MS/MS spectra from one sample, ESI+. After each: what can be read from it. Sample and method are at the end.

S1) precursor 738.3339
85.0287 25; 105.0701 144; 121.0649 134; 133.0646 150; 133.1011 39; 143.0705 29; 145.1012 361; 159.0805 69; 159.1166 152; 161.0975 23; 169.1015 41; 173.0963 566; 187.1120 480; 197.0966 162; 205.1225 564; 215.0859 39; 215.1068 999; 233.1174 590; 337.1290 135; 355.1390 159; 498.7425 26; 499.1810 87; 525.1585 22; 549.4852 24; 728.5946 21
Formula candidates: C36H52NO15+ (98% of fragment height). If right, neutral C36H48O15, [M+NH4]+. Under C36H52NO15+: fragments: 499.1810 C23H31O12+, 355.1390 C17H23O8+, 337.1290 C17H21O7+, 233.1174 C14H17O3+, 215.1068 C14H15O2+, 205.1225 C13H17O2+, 197.0966 C14H13O+, 187.1120 C13H15O+, 173.0963 C12H13O+, 169.1015 C13H13+, 159.1166 C12H15+, 159.0805 C11H11O+, 145.1012 C11H13+, 133.0646 C9H9O+, 121.0649 C8H9O+, 105.0701 C8H9+. It comes off at 3.9 min.

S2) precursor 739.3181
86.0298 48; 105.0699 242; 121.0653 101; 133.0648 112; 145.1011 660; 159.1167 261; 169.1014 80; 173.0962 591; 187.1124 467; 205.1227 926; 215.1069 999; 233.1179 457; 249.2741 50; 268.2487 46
Best ion formula, uncertain: C36H51O16+. This ion alone may not settle the call. It comes off at 3.5 min.
Fragment ions: 105.0699 = C8H9+ | 121.0653 = C8H9O+ | 133.0648 = C9H9O+ | 145.1011 = C11H13+ | 159.1167 = C12H15+ | 169.1014 = C13H13+ | 173.0962 = C12H13O+ | 187.1124 = C13H15O+ | 205.1227 = C13H17O2+ | 215.1069 = C14H15O2+ | 233.1179 = C14H17O3+

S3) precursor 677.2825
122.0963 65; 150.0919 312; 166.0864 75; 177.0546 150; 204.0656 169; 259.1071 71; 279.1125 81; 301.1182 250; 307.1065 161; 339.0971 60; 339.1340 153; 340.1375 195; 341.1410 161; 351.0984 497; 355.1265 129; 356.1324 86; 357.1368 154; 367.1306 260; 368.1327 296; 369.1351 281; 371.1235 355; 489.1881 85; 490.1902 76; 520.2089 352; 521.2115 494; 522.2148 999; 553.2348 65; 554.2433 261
Best ion formula, uncertain: C35H41N4O10+. This scan alone may not settle the call. It comes off at 3.6 min.
Fragment ions: 122.0963 = C8H12N+ | 150.0919 = C9H12NO+ | 166.0864 = C9H12NO2+ | 177.0546 = C10H9O3+ | 204.0656 = C11H10NO3+ | 279.1125 = C17H15N2O2+ | 301.1182 = C16H17N2O4+ | 307.1065 = C15H17NO6+• | 339.0971 = C18H15N2O5+ | 339.1340 = C19H19N2O4+ | 341.1410 = C21H17N4O+ | 351.0984 = C19H15N2O5+ | 357.1368 = C23H19NO3+• | 367.1306 = C20H19N2O5+ | 368.1327 = C15H20N4O7+• | 371.1235 = C19H19N2O6+ | 489.1881 = C24H29N2O9+ (loss of C11H12N2O) | 520.2089 = C28H30N3O7+ (loss of C7H11NO3) | 553.2348 = C33H33N2O6+ (loss of C2H8N2O4) | 554.2433 = C33H34N2O6+•

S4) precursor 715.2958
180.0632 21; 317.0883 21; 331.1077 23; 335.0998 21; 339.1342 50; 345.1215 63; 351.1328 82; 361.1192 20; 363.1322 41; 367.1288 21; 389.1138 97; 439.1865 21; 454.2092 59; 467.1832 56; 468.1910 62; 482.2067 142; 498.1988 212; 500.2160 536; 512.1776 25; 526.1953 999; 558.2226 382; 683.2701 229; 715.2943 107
C36H44N4NaO10+; most likely C36H44N4O10 as [M+Na]+. No structure assigned. It comes off at 3.6 min.
Fragment ions: 339.1342 = C19H19N2O4+ | 345.1215 = C19H18N2NaO3+ | 351.1328 = C18H20N2NaO4+ | 363.1322 = C19H20N2NaO4+ | 389.1138 = C22H17N2O5+ | 498.1988 = C27H29N3NaO5+ | 500.2160 = C27H31N3NaO5+ | 526.1953 = C28H29N3NaO6+ (loss of C8H15NO4) | 683.2701 = C35H40N4NaO9+ (loss of CH4O) | 715.2943 = C36H44N4NaO10+ precursor

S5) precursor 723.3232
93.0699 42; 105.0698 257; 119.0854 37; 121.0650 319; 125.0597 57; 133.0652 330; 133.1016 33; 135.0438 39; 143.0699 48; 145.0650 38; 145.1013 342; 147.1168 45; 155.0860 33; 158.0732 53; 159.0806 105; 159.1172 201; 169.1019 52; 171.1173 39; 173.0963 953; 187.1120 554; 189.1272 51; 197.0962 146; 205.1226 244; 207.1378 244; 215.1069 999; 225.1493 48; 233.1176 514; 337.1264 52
Formula candidates: C36H51O15+ (98% of fragment height). If right, neutral C36H50O15, [M+H]+. Under C36H51O15+: main product ions: 233.1176 C14H17O3+, 225.1493 C13H21O3+, 215.1069 C14H15O2+, 207.1378 C13H19O2+, 205.1226 C13H17O2+, 197.0962 C14H13O+, 189.1272 C13H17O+, 187.1120 C13H15O+, 173.0963 C12H13O+, 169.1019 C13H13+, 159.1172 C12H15+, 159.0806 C11H11O+, 147.1168 C11H15+, 145.1013 C11H13+, 143.0699 C7H11O3+, 133.0652 C9H9O+, 125.0597 C7H9O2+, 121.0650 C8H9O+, 105.0698 C8H9+, 93.0699 C7H9+. It comes off at 3.7 min.

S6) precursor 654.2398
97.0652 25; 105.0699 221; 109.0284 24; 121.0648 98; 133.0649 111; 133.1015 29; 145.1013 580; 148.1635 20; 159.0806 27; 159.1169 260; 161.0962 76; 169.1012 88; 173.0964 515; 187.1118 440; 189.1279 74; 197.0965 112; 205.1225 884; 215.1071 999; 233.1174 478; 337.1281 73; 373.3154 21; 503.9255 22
Formula candidates: C30H40NO15+ (98% of fragment height). If right, neutral C30H36O15, [M+NH4]+. Under C30H40NO15+: fragment formulas: 337.1281 C17H21O7+, 233.1174 C14H17O3+, 215.1071 C14H15O2+, 205.1225 C13H17O2+, 197.0965 C14H13O+, 189.1279 C13H17O+, 187.1118 C13H15O+, 173.0964 C12H13O+, 169.1012 C13H13+, 161.0962 C11H13O+, 159.1169 C12H15+, 145.1013 C11H13+, 133.0649 C9H9O+, 121.0648 C8H9O+, 105.0699 C8H9+. It comes off at 3.8 min.

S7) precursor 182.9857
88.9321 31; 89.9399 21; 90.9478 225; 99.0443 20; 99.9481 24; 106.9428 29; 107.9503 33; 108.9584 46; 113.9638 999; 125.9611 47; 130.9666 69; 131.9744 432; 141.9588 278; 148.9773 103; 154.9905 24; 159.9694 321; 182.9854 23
Likely inorganic or metal-containing ion. It comes off at 4.5 min.

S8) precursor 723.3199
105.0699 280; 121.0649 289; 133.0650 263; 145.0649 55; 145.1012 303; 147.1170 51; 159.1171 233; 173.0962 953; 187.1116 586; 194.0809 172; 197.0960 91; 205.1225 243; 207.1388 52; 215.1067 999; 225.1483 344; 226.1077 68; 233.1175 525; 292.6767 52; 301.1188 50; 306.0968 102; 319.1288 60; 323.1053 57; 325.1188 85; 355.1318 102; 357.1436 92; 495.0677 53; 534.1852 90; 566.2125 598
Fragments with one fitting formula: 159.1171 C12H15+, 147.1170 C11H15+, 145.1012 C11H13+, 121.0649 C8H9O+, 105.0699 C8H9+. It comes off at 3.6 min.

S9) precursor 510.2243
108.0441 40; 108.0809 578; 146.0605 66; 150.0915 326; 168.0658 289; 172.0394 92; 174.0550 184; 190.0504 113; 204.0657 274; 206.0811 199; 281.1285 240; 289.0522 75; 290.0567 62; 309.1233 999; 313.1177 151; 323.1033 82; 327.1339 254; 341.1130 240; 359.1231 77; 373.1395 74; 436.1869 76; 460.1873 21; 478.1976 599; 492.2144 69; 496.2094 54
Best ion formula, uncertain: C27H32N3O7+. It comes off at 3.5 min.
Fragment ions: 108.0441 = C6H6NO+ | 108.0809 = C7H10N+ | 146.0605 = C9H8NO+ | 150.0915 = C9H12NO+ | 168.0658 = C8H10NO3+ | 172.0394 = C10H6NO2+ | 174.0550 = C10H8NO2+ | 190.0504 = C10H8NO3+ | 204.0657 = C11H10NO3+ | 206.0811 = C11H12NO3+ | 281.1285 = C17H17N2O2+ | 309.1233 = C18H17N2O3+ | 313.1177 = C17H17N2O4+ (loss of C10H15NO3) | 323.1033 = C18H15N2O4+ (loss of C9H17NO3) | 327.1339 = C18H19N2O4+ (loss of C9H13NO3) | 341.1130 = C18H17N2O5+ (loss of C9H15NO2) | 359.1231 = C18H19N2O6+ (loss of C9H13NO) | 373.1395 = C19H21N2O6+ (loss of C8H11NO) | 436.1869 = C24H26N3O5+ (loss of C3H6O2) | 478.1976 = C26H28N3O6+ (loss of CH4O) | 492.2144 = C27H30N3O6+ (loss of H2O) | 496.2094 = C26H30N3O7+ (loss of CH2)

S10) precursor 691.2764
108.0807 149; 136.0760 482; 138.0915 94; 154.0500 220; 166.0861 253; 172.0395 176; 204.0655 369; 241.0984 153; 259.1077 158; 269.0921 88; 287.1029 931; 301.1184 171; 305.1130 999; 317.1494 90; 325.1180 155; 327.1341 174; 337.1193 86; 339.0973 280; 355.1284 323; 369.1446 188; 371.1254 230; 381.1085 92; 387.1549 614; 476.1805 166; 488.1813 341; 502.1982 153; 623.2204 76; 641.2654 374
Fragments with one fitting formula: 154.0500 C7H8NO3+, 138.0915 C8H12NO+, 136.0760 C8H10NO+, 108.0807 C7H10N+. It comes off at 3.5 min.

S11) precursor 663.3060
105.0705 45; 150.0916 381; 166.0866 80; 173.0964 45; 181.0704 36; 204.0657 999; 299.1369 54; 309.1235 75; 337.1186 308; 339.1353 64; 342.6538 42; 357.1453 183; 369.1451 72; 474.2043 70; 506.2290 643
C35H43N4O9+; most likely C35H42N4O9 as [M+H]+. No structure assigned. This scan alone may not settle the call. It comes off at 3.6 min.
Fragment ions: 105.0705 = C8H9+ | 150.0916 = C9H12NO+ | 166.0866 = C9H12NO2+ | 173.0964 = C12H13O+ | 204.0657 = C11H10NO3+ | 309.1235 = C18H17N2O3+ | 337.1186 = C19H17N2O4+ | 339.1353 = C19H19N2O4+ | 357.1453 = C19H21N2O5+ | 369.1451 = C20H21N2O5+ | 506.2290 = C28H32N3O6+ (loss of C7H11NO3)

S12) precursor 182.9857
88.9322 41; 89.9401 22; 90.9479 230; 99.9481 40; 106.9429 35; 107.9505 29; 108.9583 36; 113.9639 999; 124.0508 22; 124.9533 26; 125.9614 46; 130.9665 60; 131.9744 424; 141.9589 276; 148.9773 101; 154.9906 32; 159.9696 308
Likely inorganic or metal-containing ion. It comes off at 4.5 min.

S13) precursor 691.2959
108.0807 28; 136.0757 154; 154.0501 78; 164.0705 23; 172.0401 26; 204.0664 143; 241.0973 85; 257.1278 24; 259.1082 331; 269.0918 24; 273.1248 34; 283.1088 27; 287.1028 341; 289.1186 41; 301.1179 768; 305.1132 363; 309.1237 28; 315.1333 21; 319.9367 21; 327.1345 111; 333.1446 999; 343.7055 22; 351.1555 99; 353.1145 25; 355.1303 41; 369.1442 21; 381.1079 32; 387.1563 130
Fragments with one fitting formula: 154.0501 C7H8NO3+, 136.0757 C8H10NO+. It comes off at 3.7 min.

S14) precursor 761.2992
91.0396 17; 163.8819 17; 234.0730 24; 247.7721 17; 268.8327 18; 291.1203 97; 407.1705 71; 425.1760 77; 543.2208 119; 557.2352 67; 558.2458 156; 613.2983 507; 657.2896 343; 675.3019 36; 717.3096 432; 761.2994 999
C36H50NaO16+; most likely C36H50O16 as [M+Na]+. No structure assigned. It comes off at 3.5 min.
Fragment ions: 291.1203 = C14H20NaO5+ | 407.1705 = C21H27O8+ | 543.2208 = C27H36NaO10+ | 557.2352 = C28H38NaO10+ | 613.2983 = C32H46NaO10+ (loss of C4H4O6) | 717.3096 = C35H50NaO14+ (loss of CO2) | 761.2994 = C36H50NaO16+ precursor

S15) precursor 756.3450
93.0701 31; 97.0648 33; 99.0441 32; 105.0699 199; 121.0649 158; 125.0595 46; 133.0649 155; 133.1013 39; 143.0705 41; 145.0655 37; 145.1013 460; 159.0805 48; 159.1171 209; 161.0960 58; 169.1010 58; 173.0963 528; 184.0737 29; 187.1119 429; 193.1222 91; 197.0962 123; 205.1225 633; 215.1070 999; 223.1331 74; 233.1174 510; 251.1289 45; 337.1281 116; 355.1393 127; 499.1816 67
Best ion formula, uncertain: C36H54NO16+. It comes off at 3.5 min.
Fragment ions: 105.0699 = C8H9+ | 121.0649 = C8H9O+ | 125.0595 = C7H9O2+ | 133.0649 = C9H9O+ | 143.0705 = C7H11O3+ | 145.1013 = C11H13+ | 159.0805 = C11H11O+ | 159.1171 = C12H15+ | 161.0960 = C11H13O+ | 169.1010 = C13H13+ | 173.0963 = C12H13O+ | 187.1119 = C13H15O+ | 193.1222 = C12H17O2+ | 197.0962 = C14H13O+ | 205.1225 = C13H17O2+ | 215.1070 = C14H15O2+ | 223.1331 = C13H19O3+ | 233.1174 = C14H17O3+ | 251.1289 = C14H19O4+ | 337.1281 = C17H21O7+ | 355.1393 = C17H23O8+ | 499.1816 = C23H31O12+

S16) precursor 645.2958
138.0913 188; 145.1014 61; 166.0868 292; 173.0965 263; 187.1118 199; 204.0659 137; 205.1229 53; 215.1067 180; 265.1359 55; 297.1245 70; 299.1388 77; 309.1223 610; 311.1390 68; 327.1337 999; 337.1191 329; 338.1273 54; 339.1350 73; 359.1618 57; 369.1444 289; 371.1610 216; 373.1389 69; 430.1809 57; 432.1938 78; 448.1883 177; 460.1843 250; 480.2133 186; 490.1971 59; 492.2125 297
Tentatively C=CC1=C(C)C(CC2=NC(=C3c4[nH]c(Cc5[nH]c(C=O)c(C)c5CCO)c(C)c4C(=O)C3C(=O)OC)C(CCC(=O)O)C2C)NC1=O or a related isomer (C35H40N4O8, [M+H]+). It comes off at 3.8 min.
Chance of each structure for C35H40N4O8 [M+H]+: C=CC1=C(C)C(CC2=NC(=C3c4[nH]c(Cc5[nH]c(C=O)c(C)c5CCO)c(C)c4C(=O)C3C(=O)OC)C(CCC(=O)O)C2C)NC1=O 30% | something else 70%
Fragment ions: 138.0913 = C8H12NO+ | 145.1014 = C11H13+ | 166.0868 = C9H12NO2+ | 173.0965 = C12H13O+ | 187.1118 = C13H15O+ | 204.0659 = C11H10NO3+ | 205.1229 = C13H17O2+ | 215.1067 = C14H15O2+ | 297.1245 = C17H17N2O3+ | 299.1388 = C17H19N2O3+ | 311.1390 = C18H19N2O3+ | 327.1337 = C18H19N2O4+ | 337.1191 = C19H17N2O4+ | 339.1350 = C19H19N2O4+ | 359.1618 = C19H23N2O5+ | 369.1444 = C20H21N2O5+ | 371.1610 = C20H23N2O5+ | 373.1389 = C19H21N2O6+ | 448.1883 = C25H26N3O5+ (loss of C10H15NO3) | 460.1843 = C23H28N2O8+• | 480.2133 = C26H30N3O6+ (loss of C9H11NO2) | 490.1971 = C27H28N3O6+ (loss of C8H13NO2) | 492.2125 = C27H30N3O6+ (loss of C8H11NO2)

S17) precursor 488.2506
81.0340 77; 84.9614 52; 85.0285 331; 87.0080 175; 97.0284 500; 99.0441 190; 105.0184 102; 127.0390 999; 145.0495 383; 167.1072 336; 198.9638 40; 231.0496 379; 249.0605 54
C23H38NO10+; most likely C23H34O10 as [M+NH4]+. No structure assigned. It comes off at 3.9 min.
Chance of each structure for C23H34O10 [M+NH4]+: CC(C)(C)c1cc(OC2OC(COC(=O)CC(=O)O)C(O)C(O)C2O)cc(C(C)(C)C)c1O (in silico) 10% | something else 90%
Fragment ions: 81.0340 = C5H5O+ | 85.0285 = C4H5O2+ | 87.0080 = C3H3O3+ | 97.0284 = C5H5O2+ | 99.0441 = C5H7O2+ | 105.0184 = C3H5O4+ | 127.0390 = C6H7O3+ | 145.0495 = C6H9O4+ | 167.1072 = C10H15O2+ | 231.0496 = C9H11O7+ | 249.0605 = C9H13O8+

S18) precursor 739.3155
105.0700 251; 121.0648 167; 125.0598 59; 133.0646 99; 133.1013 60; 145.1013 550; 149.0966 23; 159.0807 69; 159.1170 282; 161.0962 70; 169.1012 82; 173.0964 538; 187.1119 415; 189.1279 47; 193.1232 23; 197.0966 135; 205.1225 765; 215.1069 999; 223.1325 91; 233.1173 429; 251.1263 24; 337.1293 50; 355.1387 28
Best ion formula, uncertain: C36H51O16+. This ion alone may not settle the call. It comes off at 3.5 min.
Fragment ions: 105.0700 = C8H9+ | 121.0648 = C8H9O+ | 125.0598 = C7H9O2+ | 133.0646 = C9H9O+ | 133.1013 = C10H13+ | 145.1013 = C11H13+ | 159.0807 = C11H11O+ | 159.1170 = C12H15+ | 161.0962 = C11H13O+ | 169.1012 = C13H13+ | 173.0964 = C12H13O+ | 187.1119 = C13H15O+ | 189.1279 = C13H17O+ | 197.0966 = C14H13O+ | 205.1225 = C13H17O2+ | 215.1069 = C14H15O2+ | 223.1325 = C13H19O3+ | 233.1173 = C14H17O3+ | 337.1293 = C17H21O7+

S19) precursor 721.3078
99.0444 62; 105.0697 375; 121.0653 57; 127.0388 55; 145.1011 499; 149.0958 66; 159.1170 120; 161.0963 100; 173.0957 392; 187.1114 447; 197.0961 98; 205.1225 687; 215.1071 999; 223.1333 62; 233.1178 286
Formula candidates: C36H49O15+ (100% of fragment height). If right, neutral C36H48O15, [M+H]+. Under C36H49O15+: assigned ions: 233.1178 C14H17O3+, 223.1333 C13H19O3+, 215.1071 C14H15O2+, 205.1225 C13H17O2+, 197.0961 C14H13O+, 187.1114 C13H15O+, 173.0957 C12H13O+, 161.0963 C11H13O+, 159.1170 C12H15+, 149.0958 C10H13O+, 145.1011 C11H13+, 127.0388 C6H7O3+, 121.0653 C8H9O+, 105.0697 C8H9+, 99.0444 C5H7O2+. It comes off at 3.5 min.

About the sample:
Species: Cucumis melo
Acquired on: Q Exactive
Material: leaf 4
Treatment: Pseudomonas 1606 and 3610 together
Title: bacterized plants
Keywords: Bacterized plants
